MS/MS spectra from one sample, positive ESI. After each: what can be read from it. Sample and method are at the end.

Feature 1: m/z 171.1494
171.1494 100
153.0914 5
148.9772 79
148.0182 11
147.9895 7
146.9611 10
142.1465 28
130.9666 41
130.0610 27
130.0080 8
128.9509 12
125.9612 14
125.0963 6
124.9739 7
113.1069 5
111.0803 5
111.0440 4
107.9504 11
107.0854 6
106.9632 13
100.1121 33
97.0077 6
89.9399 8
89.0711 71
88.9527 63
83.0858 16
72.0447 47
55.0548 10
Ion C9H19N2O+, likely [M+H]+ of C9H18N2O; structure open. It comes off at 145 s.

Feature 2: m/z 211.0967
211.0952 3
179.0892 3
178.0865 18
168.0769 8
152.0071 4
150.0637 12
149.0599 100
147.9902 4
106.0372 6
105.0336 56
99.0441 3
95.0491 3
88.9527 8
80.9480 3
[M+H]+ of C11H14O4; best candidate, uncertain: 2-(2-Hydroxyethoxy)ethyl benzoate, O=C(OCCOCCO)c1ccccc1. Likely class: Benzene and substituted derivatives. This scan alone may not settle the call. It comes off at 145 s.
Structure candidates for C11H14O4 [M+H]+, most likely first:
2-(2-Hydroxyethoxy)ethyl benzoate, O=C(OCCOCCO)c1ccccc1: 0.68
none of these: 0.32
Fragment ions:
m/z 105.0336 C7H5O+ (loss of C4H10O3)
m/z 149.0599 C9H9O2+ (loss of C2H6O2)
m/z 211.0952 C11H15O4+ (precursor)

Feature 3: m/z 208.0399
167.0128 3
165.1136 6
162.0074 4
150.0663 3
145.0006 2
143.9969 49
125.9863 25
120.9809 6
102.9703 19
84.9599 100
Reads as calcium adduct ion (CaC7H10N3O2+). It comes off at 150 s.

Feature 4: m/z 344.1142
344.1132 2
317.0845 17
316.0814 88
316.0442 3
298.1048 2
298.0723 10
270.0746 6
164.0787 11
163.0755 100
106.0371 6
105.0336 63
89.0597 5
Ion formula probably C18H18NO6+. This scan alone may not settle the call. It comes off at 150 s.
Fragment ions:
m/z 89.0597 C4H9O2+
m/z 105.0336 C7H5O+
m/z 163.0755 C10H11O2+ (loss of C8H7NO4)
m/z 298.0723 C16H12NO5+ (loss of C2H6O)
m/z 316.0814 C16H14NO6+ (loss of C2H4)
m/z 344.1132 C18H18NO6+ (precursor)

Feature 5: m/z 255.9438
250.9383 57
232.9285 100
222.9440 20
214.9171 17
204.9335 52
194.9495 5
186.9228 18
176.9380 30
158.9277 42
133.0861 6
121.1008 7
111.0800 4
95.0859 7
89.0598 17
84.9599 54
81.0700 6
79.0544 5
Likely inorganic or metal-containing ion. It comes off at 162 s.

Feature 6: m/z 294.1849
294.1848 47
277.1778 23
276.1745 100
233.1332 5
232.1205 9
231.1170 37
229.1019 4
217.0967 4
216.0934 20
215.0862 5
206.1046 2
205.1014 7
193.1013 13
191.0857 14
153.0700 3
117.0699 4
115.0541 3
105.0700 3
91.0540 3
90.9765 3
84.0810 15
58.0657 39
[M+H]+ of C20H23NO, probably E-10-Hydroxyamitriptyline, CN(C)CCC=C1c2ccccc2CC(O)c2ccccc21. Likely class: Dibenzocycloheptenes. It comes off at 150 s.
Structure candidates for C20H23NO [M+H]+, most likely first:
E-10-Hydroxyamitriptyline, CN(C)CCC=C1c2ccccc2CC(O)c2ccccc21: 0.73
CN(C)CCCC1(O)c2ccccc2C=Cc2ccccc21: 0.05
none of these: 0.22
Fragment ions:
m/z 58.0657 C3H8N+ dimethyliminium
m/z 84.0810 C5H10N+
m/z 117.0699 C9H9+ (loss of C11H15NO)
m/z 191.0857 C15H11+ (loss of C5H13NO)
m/z 193.1013 C15H13+ (loss of C5H11NO)
m/z 205.1014 C16H13+ (loss of C4H11NO)
m/z 216.0934 C17H12+•
m/z 231.1170 C18H15+ (loss of C2H9NO)
m/z 233.1332 C18H17+ (loss of C2H7NO)
m/z 276.1745 C20H22N+ (loss of H2O)
m/z 294.1848 C20H24NO+ (precursor)

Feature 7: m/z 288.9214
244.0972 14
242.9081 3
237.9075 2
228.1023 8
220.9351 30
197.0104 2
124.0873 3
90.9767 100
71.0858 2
Likely inorganic or metal-containing ion. It comes off at 146 s.

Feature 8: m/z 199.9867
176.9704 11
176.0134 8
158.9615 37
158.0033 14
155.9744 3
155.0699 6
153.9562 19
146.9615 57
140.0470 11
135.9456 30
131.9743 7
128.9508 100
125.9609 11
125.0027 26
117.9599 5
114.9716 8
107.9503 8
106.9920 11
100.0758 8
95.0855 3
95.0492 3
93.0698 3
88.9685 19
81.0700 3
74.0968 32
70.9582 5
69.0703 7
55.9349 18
Likely inorganic or metal-containing ion. It comes off at 151 s.

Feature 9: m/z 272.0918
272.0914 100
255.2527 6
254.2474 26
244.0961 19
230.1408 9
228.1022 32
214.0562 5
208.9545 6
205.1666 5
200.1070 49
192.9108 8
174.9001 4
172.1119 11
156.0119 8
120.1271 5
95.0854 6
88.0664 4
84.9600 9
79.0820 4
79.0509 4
Ion formula probably C15H14NO4+. This scan alone may not settle the call. It comes off at 163 s.
Fragment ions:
m/z 172.1119 C12H14N+ (loss of C3O4)
m/z 200.1070 C13H14NO+ (loss of C2O3)
m/z 228.1022 C14H14NO2+ (loss of CO2)
m/z 244.0961 C14H14NO3+ (loss of CO)
m/z 272.0914 C15H14NO4+ (precursor)

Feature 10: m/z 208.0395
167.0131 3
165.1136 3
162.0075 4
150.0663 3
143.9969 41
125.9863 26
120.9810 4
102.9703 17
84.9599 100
Reads as calcium adduct ion (CaC7H10N3O2+). It comes off at 162 s.

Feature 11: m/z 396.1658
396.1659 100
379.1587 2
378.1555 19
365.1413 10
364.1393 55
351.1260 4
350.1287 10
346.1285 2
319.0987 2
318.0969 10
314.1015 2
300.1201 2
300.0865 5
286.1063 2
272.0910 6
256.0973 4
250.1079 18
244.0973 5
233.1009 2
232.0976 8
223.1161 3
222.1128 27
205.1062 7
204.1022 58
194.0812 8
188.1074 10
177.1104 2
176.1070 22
Ion formula probably C19H26NO8+. Another ion of the same compound would help confirm this. It comes off at 152 s.
Fragment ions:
m/z 176.1070 C11H14NO+
m/z 188.1074 C12H14NO+
m/z 194.0812 C10H12NO3+
m/z 204.1022 C12H14NO2+ (loss of C7H12O6)
m/z 222.1128 C12H16NO3+ (loss of C7H10O5)
m/z 232.0976 C13H14NO3+ (loss of C6H12O5)
m/z 244.0973 C14H14NO3+ (loss of C5H12O5)
m/z 250.1079 C13H16NO4+ (loss of C6H10O4)
m/z 300.0865 C16H14NO5+ (loss of C3H12O3)
m/z 318.0969 C16H16NO6+ (loss of C3H10O2)
m/z 364.1393 C18H22NO7+ (loss of CH4O)
m/z 378.1555 C19H24NO7+ (loss of H2O)
m/z 396.1659 C19H26NO8+ (precursor)

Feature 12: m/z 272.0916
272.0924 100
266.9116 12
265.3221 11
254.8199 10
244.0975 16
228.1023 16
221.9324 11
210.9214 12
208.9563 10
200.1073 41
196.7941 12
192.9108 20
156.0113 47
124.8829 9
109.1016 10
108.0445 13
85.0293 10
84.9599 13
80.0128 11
Ion formula probably C15H14NO4+. Possibly formed in the source. It comes off at 152 s.

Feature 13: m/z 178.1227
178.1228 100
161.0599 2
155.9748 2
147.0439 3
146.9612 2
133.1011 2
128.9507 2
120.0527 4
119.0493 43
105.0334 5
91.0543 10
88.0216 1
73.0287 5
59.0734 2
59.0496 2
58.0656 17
[M]+ of C11H16NO, probably trimethyl(phenacyl)azanium, C[N+](C)(C)CC(=O)c1ccccc1. It comes off at 153 s.
Structure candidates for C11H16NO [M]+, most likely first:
trimethyl(phenacyl)azanium, C[N+](C)(C)CC(=O)c1ccccc1: 0.76
none of these: 0.24
Fragment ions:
m/z 58.0656 C3H8N+ dimethyliminium
m/z 59.0496 C3H7O+ (loss of C8H9N)
m/z 91.0543 C7H7+ (loss of C4H9NO)
m/z 105.0334 C7H5O+ benzoyl
m/z 119.0493 C8H7O+ (loss of C3H9N)
m/z 178.1228 C11H16NO+ (precursor)

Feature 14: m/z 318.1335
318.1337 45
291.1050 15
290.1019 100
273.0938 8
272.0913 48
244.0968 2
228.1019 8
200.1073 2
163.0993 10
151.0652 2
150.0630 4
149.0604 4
Ion C17H20NO5+, likely [M+H]+ of C17H19NO5; structure open. It comes off at 145 s.
Fragment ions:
m/z 163.0993 C10H13NO+•
m/z 228.1019 C14H14NO2+ (loss of C3H6O3)
m/z 272.0913 C15H14NO4+ (loss of C2H6O)
m/z 290.1019 C15H16NO5+ (loss of C2H4)
m/z 318.1337 C17H20NO5+ (precursor)

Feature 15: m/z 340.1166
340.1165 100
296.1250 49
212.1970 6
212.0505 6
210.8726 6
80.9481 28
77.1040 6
Ion C17H19NNaO5+, likely [M+Na]+ of C17H19NO5; structure open. Another ion of the same compound would help confirm this. It comes off at 160 s.
Fragment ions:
m/z 296.1250 C16H19NNaO3+ (loss of CO2)
m/z 340.1165 C17H19NNaO5+ (precursor)

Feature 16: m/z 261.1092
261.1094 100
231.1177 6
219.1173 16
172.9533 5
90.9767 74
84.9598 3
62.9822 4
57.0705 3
Likely inorganic or metal-containing ion. It comes off at 160 s.

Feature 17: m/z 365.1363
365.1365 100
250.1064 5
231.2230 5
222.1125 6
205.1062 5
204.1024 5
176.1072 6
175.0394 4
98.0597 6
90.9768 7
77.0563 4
Ion formula probably C20H22NaO5+. Another ion of the same compound would help confirm this. It comes off at 146 s.

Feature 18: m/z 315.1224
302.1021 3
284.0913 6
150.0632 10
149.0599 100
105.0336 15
[M+H]+ of C18H18O5, probably Diethylene glycol dibenzoate, O=C(OCCOCCOC(=O)c1ccccc1)c1ccccc1. It comes off at 164 s.
Structure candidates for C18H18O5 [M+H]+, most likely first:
Diethylene glycol dibenzoate, O=C(OCCOCCOC(=O)c1ccccc1)c1ccccc1: 0.84
none of these: 0.16
Fragment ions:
m/z 105.0336 C7H5O+ benzoyl
m/z 149.0599 C9H9O2+ (loss of C9H10O3)

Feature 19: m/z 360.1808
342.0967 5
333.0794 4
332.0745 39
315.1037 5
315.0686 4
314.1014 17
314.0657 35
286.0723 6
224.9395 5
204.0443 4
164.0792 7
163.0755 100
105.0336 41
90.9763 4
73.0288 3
Ion C20H26NO5+, likely [M+NH4]+ of C20H22O5; structure open. Likely class: Benzene and substituted derivatives. It comes off at 153 s.
Structure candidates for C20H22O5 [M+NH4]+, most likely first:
Di(propylene glycol) dibenzoate, CC(COCC(C)OC(=O)c1ccccc1)OC(=O)c1ccccc1: 0.27
3-(3-benzoyloxypropoxy)propyl benzoate, O=C(OCCCOCCCOC(=O)c1ccccc1)c1ccccc1: 0.14
2-(2-benzoyloxypropoxy)propyl benzoate, CC(COC(=O)c1ccccc1)OCC(C)OC(=O)c1ccccc1: 0.13
2-(1-benzoyloxypropan-2-yloxy)propyl benzoate, CC(COC(=O)c1ccccc1)OC(C)COC(=O)c1ccccc1: 0.06
1-(1-benzoyloxypropoxy)propyl benzoate, CCC(OC(=O)c1ccccc1)OC(CC)OC(=O)c1ccccc1: 0.04
none of these: 0.36
Fragment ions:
m/z 105.0336 C7H5O+
m/z 163.0755 C10H11O2+ (loss of C10H15NO3)

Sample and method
Organism or sample type: Homo sapiens
MS platform: Q Exactive
Extract: ethanol-water (9:1)
Method: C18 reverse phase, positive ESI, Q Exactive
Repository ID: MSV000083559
